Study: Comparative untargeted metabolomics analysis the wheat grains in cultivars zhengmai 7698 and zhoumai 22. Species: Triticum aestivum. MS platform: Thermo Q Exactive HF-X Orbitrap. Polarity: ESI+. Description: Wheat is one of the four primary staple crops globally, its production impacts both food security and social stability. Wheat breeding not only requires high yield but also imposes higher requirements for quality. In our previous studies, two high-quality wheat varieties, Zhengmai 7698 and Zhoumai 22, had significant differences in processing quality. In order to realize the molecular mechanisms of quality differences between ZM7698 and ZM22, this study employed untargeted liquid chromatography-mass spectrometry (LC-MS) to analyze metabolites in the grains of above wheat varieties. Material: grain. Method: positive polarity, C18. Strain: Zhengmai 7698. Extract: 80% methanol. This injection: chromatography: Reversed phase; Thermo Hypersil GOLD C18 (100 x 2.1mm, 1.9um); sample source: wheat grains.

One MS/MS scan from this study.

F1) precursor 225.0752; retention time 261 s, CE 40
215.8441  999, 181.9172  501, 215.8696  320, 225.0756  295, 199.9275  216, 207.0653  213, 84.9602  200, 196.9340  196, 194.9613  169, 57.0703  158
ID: Small ions: 57.0703 C4H9+. The spectrum may be mixed.
